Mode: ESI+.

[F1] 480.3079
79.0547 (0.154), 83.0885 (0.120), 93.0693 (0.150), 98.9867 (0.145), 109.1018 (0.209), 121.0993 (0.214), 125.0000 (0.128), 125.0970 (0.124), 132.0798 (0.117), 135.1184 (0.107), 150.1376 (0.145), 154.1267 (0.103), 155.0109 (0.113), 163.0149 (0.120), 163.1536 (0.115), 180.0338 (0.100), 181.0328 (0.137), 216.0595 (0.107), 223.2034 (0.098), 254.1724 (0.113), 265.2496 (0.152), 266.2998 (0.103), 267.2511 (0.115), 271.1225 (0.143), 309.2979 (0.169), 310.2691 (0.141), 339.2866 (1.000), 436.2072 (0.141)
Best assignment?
The ion is C23H47NO7P+. Retention time: 6.8 min.

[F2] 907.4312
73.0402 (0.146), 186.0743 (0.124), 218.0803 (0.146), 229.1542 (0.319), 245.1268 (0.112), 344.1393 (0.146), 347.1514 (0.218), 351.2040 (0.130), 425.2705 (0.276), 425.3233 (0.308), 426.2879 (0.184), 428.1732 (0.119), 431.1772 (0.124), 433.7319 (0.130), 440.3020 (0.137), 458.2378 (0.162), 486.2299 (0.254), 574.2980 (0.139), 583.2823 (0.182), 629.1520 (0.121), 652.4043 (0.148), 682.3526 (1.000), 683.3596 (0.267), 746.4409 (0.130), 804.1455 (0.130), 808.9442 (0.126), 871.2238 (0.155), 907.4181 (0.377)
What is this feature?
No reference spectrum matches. No formula scored well. By mass alone: 73.0402 C2H5N2O+. Retention time: 4.8 min.

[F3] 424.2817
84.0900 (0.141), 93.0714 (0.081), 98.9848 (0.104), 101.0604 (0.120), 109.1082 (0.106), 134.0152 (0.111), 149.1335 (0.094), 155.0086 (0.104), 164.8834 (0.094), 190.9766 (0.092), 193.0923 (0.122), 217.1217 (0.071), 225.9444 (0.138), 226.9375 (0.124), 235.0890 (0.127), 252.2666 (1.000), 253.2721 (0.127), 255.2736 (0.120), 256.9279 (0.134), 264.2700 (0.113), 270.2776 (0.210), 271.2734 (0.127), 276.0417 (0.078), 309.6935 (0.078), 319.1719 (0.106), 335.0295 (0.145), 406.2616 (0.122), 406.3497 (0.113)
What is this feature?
Best ion formula, uncertain: C20H43NO6P+. Retention time: 6.5 min.

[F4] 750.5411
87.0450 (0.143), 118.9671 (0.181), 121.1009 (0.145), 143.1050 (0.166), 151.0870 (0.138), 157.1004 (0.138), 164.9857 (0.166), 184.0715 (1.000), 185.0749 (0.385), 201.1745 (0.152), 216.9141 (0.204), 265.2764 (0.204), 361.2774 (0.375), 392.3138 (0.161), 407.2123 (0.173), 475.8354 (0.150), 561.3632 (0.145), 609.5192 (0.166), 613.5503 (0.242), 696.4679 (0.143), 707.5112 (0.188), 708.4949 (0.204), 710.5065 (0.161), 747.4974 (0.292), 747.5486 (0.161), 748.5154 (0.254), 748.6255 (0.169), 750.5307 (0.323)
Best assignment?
Best ion formula, uncertain: C43H77NO7P+. Retention time: 10.6 min.

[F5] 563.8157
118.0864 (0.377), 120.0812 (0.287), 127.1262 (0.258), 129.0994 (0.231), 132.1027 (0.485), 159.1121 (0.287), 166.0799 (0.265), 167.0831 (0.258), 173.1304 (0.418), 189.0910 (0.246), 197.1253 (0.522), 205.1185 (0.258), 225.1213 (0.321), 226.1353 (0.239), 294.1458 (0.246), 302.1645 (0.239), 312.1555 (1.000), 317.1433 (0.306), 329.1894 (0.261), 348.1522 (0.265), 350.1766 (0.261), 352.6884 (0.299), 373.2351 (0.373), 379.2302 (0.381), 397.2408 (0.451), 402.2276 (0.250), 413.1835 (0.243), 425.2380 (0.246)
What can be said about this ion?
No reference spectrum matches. No formula scored well. By mass alone: 132.1027 C6H14NO2+, 120.0812 C8H10N+, 118.0864 C5H12NO2+. Retention time: 4.4 min.

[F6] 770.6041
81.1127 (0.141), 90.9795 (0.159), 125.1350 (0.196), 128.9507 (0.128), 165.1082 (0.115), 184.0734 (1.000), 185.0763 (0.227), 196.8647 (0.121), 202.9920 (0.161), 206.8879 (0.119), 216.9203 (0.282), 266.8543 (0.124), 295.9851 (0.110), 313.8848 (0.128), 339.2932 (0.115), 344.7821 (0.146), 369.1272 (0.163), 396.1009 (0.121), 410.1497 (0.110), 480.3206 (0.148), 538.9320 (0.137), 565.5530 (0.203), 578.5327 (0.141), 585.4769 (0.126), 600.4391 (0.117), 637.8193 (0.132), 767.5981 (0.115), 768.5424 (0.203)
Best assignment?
Best ion formula, uncertain: C44H85NO7P+. Retention time: 11.3 min.

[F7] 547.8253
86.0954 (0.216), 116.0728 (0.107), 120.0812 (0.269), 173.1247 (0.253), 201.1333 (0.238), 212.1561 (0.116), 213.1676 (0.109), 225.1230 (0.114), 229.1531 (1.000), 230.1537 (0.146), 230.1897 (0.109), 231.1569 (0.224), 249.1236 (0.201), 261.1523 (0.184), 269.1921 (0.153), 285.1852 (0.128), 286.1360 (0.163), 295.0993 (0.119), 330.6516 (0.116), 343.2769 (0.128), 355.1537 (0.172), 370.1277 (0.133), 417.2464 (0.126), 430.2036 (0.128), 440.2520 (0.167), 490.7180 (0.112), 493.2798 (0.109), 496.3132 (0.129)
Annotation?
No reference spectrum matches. No formula scored well. By mass alone: 120.0812 C8H10N+, 86.0954 C5H12N+. Retention time: 4.8 min.

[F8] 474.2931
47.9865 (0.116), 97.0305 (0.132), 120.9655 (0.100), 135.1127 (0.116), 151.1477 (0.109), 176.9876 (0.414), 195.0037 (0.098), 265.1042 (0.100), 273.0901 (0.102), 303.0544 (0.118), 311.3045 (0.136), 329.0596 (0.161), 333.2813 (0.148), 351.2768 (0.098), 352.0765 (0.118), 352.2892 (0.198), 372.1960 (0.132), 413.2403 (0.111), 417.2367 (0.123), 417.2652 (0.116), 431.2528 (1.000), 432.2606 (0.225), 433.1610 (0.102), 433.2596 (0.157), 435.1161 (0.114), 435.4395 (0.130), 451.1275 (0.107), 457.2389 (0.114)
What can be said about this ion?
Best ion formula, uncertain: C22H46NNaO6P+. This ion alone may not settle the call. Retention time: 7.1 min.

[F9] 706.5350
121.1051 (0.042), 184.0723 (1.000), 185.0762 (0.117), 265.2484 (0.047), 339.2868 (0.208), 340.2901 (0.063), 363.2908 (0.053) [C23H39O3+], 365.3017 (0.433), 366.3086 (0.097), 563.5373 (0.058) [C37H71O3+], 566.5504 (0.041) [C36H72NO3+]
Identity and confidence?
Probably PC 30:0, C38H76NO8P, as [M+H]+. Confidence 0.74. Retention time: 9.0 min.

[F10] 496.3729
86.0967 (0.172) [C5H12N+], 98.9867 (0.122), 104.1061 (1.000) [C5H14NO+], 111.1231 (0.122), 117.0099 (0.146), 123.0796 (0.114) [C8H11O+], 124.9992 (0.433) [C2H6O4P+], 133.0823 (0.116), 138.1402 (0.146), 142.8906 (0.138), 143.0856 (0.110) [C11H11+], 155.0087 (0.108), 166.0620 (0.152) [C5H13NO3P+], 166.0824 (0.100), 181.0224 (0.265), 184.0407 (0.100), 184.0735 (0.880), 185.0746 (0.120), 230.1437 (0.112), 313.2750 (0.104) [C19H37O3+], 319.3242 (0.102), 327.2895 (0.349) [C20H39O3+], 342.3053 (0.148), 353.3033 (0.106) [C22H41O3+], 435.2226 (0.202), 453.2644 (0.136), 494.5574 (0.174), 496.3666 (0.200)
Which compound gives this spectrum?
Tentatively the lipid LPC O-17:0 (C25H54NO6P, [M+H]+). Confidence 0.57. Retention time: 7.2 min.

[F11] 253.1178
76.0331 (0.122), 77.0401 (0.145), 84.0799 (0.103) [C5H10N+], 91.0495 (0.096) [C2H7N2O2+], 93.0682 (0.113), 99.9025 (0.154), 103.0536 (0.133) [C8H7+], 104.0578 (0.051), 105.0680 (0.044), 108.0475 (0.113), 110.0695 (0.221), 112.0786 (0.083), 117.0680 (0.106), 118.0660 (0.115) [C8H8N+], 119.0725 (0.073), 120.0806 (1.000) [C8H10N+], 120.9672 (0.065), 121.0878 (0.113) [C8H11N+•], 131.0492 (0.101) [C9H7O+], 142.0626 (0.115), 144.0789 (0.076), 156.0155 (0.142) [C5H4N2O4+•], 164.0775 (0.099), 166.0886 (0.092), 167.0343 (0.071) [C8H7O4+], 184.9291 (0.108), 202.0665 (0.078), 227.1139 (0.080)
Annotation?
Ion C12H17N2O4+, likely [M+H]+ of C12H16N2O4; structure open. Class: Carboxylic acids and derivatives. Confidence 0.80. Retention time: 1.4 min.

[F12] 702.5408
85.1012 (0.104) [C6H13+], 89.0583 (0.115), 119.0880 (0.115), 160.8449 (0.105), 164.0118 (0.090) [C4H7NO4P+], 184.0717 (1.000), 185.0759 (0.335), 189.1161 (0.104), 193.0097 (0.097), 210.9277 (0.090), 227.2044 (0.090), 228.2694 (0.130) [C15H34N+], 274.8781 (0.089), 295.0865 (0.092), 300.8858 (0.097), 306.7171 (0.089), 328.7504 (0.099), 336.2225 (0.120), 363.2957 (0.097), 364.2523 (0.172), 373.1870 (0.089), 384.7303 (0.097), 403.1988 (0.109), 432.3557 (0.109), 471.3319 (0.090), 565.6669 (0.092), 699.4457 (0.104), 699.5136 (0.089)
What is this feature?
Best ion formula, uncertain: C39H77NO7P+. Confidence 0.74. Retention time: 10.6 min.

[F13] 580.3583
88.0437 (0.222), 104.1065 (0.170) [C5H14NO+], 106.0524 (0.174), 109.1020 (0.203) [C8H13+], 120.0791 (0.222), 123.1149 (0.199), 147.1157 (0.209) [C11H15+], 155.0114 (0.241) [C3H8O5P+], 163.1446 (0.225), 173.0199 (0.264) [C3H10O6P+], 173.1371 (0.164), 177.1596 (0.174), 180.9608 (0.154), 184.0767 (0.444), 264.2700 (0.187) [C18H34N+], 266.1477 (0.154), 282.9409 (0.174), 313.9691 (0.193), 395.3501 (1.000) [C25H47O3+], 395.4020 (0.164), 396.3498 (0.627) [C24H46NO3+], 408.3488 (0.338) [C25H46NO3+], 446.2794 (0.193), 463.2165 (0.386), 465.2528 (0.164), 524.3699 (0.167) [C26H55NO7P+], 525.3288 (0.251), 578.3745 (0.203)
Identity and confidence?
Tentatively the lipid LPS 22:1 (C28H54NO9P, [M+H]+). Confidence 0.61. Retention time: 8.1 min.

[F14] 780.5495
104.1062 (0.063) [C5H14NO+], 142.0221 (0.068), 146.9797 (0.271), 146.9996 (0.085), 184.0723 (1.000), 185.0763 (0.116), 234.0471 (0.078), 260.8614 (0.071), 317.6850 (0.078), 395.1941 (0.063), 419.2647 (0.069), 420.2952 (0.067), 438.2865 (0.099), 456.3672 (0.079) [C26H50NO5+], 459.2468 (0.078), 485.2941 (0.089), 497.3255 (0.068) [C24H50O8P+], 518.2638 (0.074), 518.3241 (0.313) [C26H49NO7P+], 522.3474 (0.062), 560.3582 (0.068), 575.4747 (0.068), 589.4065 (0.062), 597.4710 (0.122), 598.4772 (0.065), 600.3981 (0.070) [C32H59NO7P+], 721.4731 (0.166), 780.5448 (0.184) [C44H79NO8P+ (precursor)]
What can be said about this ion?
Probably PC 36:5, C44H78NO8P, as [M+H]+. Confidence 0.80. Retention time: 6.8 min.

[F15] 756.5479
86.0924 (0.095), 105.0681 (0.100), 158.9669 (0.167), 159.1173 (0.085) [C12H15+], 184.0723 (1.000), 184.0977 (0.111) [C9H14NO3+], 189.0202 (0.107), 202.9890 (0.094), 216.9189 (0.111), 223.8873 (0.097), 226.9485 (0.144), 249.0048 (0.085), 264.8423 (0.085), 284.2632 (0.095), 307.2983 (0.094) [C21H39O+], 480.8388 (0.087), 500.3167 (0.113) [C26H47NO6P+], 523.6827 (0.085), 572.4710 (0.089), 574.4744 (0.088), 598.0299 (0.095), 615.5601 (0.095), 634.5096 (0.092), 685.4348 (0.118), 697.4703 (0.160), 754.5360 (0.098), 755.0206 (0.088), 756.5555 (0.188) [C42H79NO8P+ (precursor)]
What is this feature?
Tentatively the lipid PC 34:3 (C42H78NO8P, [M+H]+). A better scan would help confirm this. Confidence 0.58. Retention time: 12.9 min.

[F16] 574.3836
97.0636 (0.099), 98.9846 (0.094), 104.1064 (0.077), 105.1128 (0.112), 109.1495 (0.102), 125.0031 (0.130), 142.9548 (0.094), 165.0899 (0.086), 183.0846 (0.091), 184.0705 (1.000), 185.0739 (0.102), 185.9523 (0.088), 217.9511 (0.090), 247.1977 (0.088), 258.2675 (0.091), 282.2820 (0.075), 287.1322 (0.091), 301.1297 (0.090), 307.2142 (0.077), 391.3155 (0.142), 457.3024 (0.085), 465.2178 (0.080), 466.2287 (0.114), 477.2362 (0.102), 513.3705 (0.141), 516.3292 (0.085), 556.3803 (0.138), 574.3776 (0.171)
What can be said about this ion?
Best ion formula, uncertain: C30H57NO7P+. Retention time: 7.3 min.

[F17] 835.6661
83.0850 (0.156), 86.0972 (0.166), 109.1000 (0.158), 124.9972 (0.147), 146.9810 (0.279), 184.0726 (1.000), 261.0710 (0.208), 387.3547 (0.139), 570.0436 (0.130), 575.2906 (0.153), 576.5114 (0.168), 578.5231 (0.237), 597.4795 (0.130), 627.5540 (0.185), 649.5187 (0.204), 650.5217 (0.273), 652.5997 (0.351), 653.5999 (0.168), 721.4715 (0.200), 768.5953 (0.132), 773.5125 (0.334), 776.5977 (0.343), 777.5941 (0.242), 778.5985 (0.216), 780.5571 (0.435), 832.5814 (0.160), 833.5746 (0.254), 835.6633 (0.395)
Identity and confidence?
Ion C49H92N2O6P+, likely [M+H]+ of C49H91N2O6P; structure open. Retention time: 8.5 min.

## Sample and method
Species: Homo sapiens
Instrument: maXis
Sample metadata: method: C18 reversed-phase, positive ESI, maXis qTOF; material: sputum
Title: Cross Sectional CF Sputum Samples
MassIVE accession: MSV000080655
